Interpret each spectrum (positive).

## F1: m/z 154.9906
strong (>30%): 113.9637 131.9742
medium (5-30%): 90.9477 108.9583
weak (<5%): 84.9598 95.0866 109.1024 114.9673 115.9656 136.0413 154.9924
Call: Likely inorganic or metal-containing ion. Elutes at 2.5 min.

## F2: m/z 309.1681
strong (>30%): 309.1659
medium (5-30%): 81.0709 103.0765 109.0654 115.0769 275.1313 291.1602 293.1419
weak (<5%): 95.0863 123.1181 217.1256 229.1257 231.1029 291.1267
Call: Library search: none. Formula: undetermined. Small ions: 123.1181 C9H15+, 109.0654 C7H9O+, 103.0765 C5H11O2+, 95.0863 C7H11+, 81.0709 C6H9+. Elutes at 2.5 min.

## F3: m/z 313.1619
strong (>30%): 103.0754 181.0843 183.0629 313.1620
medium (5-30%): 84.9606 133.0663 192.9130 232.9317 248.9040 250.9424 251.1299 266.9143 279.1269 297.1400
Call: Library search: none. Formula: undetermined. Elutes at 2.5 min.

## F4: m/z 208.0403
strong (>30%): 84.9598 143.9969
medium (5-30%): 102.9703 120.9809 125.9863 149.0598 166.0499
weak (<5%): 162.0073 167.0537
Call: Reads as calcium adduct ion (CaC7H10N3O2+). This scan alone may not settle the call. Elutes at 2.5 min.

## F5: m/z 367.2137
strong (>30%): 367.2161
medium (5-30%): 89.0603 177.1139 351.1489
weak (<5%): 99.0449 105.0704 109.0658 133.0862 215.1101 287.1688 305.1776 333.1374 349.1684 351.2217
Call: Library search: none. Formula: undetermined. Small ions: 109.0658 C7H9O+, 105.0704 C8H9+, 99.0449 C5H7O2+, 89.0603 C4H9O2+. Elutes at 2.5 min.

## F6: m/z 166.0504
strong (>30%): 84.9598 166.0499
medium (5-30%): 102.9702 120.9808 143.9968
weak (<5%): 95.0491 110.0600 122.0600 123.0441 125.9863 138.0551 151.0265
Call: Reads as calcium adduct ion (CaC2H12N3O3+). Elutes at 2.6 min.

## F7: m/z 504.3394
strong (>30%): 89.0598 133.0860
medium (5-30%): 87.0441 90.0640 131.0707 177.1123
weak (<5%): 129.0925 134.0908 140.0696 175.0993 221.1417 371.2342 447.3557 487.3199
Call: [M+NH4]+ of C22H46O11; best candidate, uncertain: CCOCCOCCOCCOCCOCCOCCOCCOCCOCCOCCO. Class: Organooxygen compounds. Elutes at 2.6 min.
Chance of each structure for C22H46O11 [M+NH4]+: CCOCCOCCOCCOCCOCCOCCOCCOCCOCCOCCO (0.62); OCCOCCOCCOCCOCCCCOCCOCCOCCOCCOCCO (0.03); none of these (0.35)
Fragment ions: 177.1123 C8H17O4+; 133.0860 C6H13O3+; 131.0707 C6H11O3+; 89.0598 C4H9O2+; 87.0441 C4H7O2+

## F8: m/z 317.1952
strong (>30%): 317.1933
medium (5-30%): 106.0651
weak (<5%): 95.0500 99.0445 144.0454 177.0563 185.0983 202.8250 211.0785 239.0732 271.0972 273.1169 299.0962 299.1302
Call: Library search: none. Formula: undetermined. Small ions: 106.0651 C7H8N+, 95.0500 C6H7O+. Elutes at 2.6 min.

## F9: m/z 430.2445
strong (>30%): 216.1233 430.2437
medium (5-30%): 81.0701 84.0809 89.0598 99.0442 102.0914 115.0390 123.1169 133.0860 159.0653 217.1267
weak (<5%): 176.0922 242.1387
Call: [M+H]+ of C21H35NO8, probably COC(=O)CCC(=O)OCCN1C(C)(C)CC(OC(=O)CCC(=O)OC)CC1(C)C. Class: Carboxylic acids and derivatives. Elutes at 2.6 min.
Chance of each structure for C21H35NO8 [M+H]+: COC(=O)CCC(=O)OCCN1C(C)(C)CC(OC(=O)CCC(=O)OC)CC1(C)C (0.78); none of these (0.22)
Fragment ions: 430.2437 C21H36NO8+ (precursor); 216.1233 C10H18NO4+; 176.0922 C7H14NO4+; 159.0653 C7H11O4+; 133.0860 C6H13O3+; 123.1169 C9H15+; 115.0390 C5H7O3+; 102.0914 C5H12NO+; 99.0442 C5H7O2+; 89.0598 C4H9O2+; 84.0809 C5H10N+ tetrahydropyridinium (piperidine type); 81.0701 C6H9+

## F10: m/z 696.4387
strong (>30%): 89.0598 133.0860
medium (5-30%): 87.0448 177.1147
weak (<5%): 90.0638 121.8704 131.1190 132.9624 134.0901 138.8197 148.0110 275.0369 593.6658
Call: [M+NH4]+ of C30H62O16, probably HO-PEG15-OH, OCCOCCOCCOCCOCCOCCOCCOCCOCCOCCOCCOCCOCCOCCOCCO. Class: Organooxygen compounds. Elutes at 2.6 min.
Chance of each structure for C30H62O16 [M+NH4]+: HO-PEG15-OH, OCCOCCOCCOCCOCCOCCOCCOCCOCCOCCOCCOCCOCCOCCOCCO (0.87); none of these (0.13)
Fragment ions: 177.1147 C11H15NO+•; 133.0860 C6H13O3+; 89.0598 C4H9O2+; 87.0448 C4H7O2+

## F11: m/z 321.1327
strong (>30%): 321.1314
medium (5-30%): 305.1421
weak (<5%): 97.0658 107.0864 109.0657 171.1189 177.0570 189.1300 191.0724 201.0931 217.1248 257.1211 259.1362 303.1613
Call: Composition C17H21O6+; not identified further. This scan alone may not settle the call. Elutes at 2.6 min.

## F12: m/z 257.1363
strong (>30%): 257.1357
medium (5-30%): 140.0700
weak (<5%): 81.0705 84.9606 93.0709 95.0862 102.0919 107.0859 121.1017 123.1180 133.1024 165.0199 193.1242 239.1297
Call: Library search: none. Formula: undetermined. Small ions: 133.1024 C10H13+, 121.1017 C9H13+, 107.0859 C8H11+, 102.0919 C5H12NO+, 95.0862 C7H11+, 93.0709 C7H9+, 81.0705 C6H9+. Elutes at 2.6 min.

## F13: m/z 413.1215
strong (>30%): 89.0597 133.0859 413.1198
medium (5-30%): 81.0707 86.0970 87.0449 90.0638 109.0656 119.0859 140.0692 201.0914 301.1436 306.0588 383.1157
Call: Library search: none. Formula: undetermined. Small ions: 119.0859 C9H11+, 109.0656 C7H9O+, 89.0597 C4H9O2+, 87.0449 C4H7O2+, 86.0970 C5H12N+, 81.0707 C6H9+. Elutes at 2.6 min.

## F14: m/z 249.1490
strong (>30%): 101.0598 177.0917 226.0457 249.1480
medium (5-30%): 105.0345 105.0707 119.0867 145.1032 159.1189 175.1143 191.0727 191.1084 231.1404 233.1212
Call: Composition C15H21O3+; not identified further. Elutes at 2.6 min.

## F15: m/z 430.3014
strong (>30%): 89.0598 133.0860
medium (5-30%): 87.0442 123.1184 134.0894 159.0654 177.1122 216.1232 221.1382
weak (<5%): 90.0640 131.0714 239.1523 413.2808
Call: Best ion formula, uncertain: C19H44NO9+. Elutes at 2.6 min.
Fragment ions: 221.1382 C10H21O5+; 216.1232 C10H18NO4+; 177.1122 C8H17O4+; 159.0654 C7H11O4+; 133.0860 C6H13O3+; 89.0598 C4H9O2+; 87.0442 C4H7O2+

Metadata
Source: Zea mays
Acquired on: Q-Exactive
Preparation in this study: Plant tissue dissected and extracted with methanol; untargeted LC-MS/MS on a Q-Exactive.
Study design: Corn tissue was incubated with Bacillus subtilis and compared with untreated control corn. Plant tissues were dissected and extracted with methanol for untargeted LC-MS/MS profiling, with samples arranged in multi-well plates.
Extract: methanol
Material: corn plant tissue
Treatment: untreated control
Dataset: Corn-Bacillus Interaction V
Keywords: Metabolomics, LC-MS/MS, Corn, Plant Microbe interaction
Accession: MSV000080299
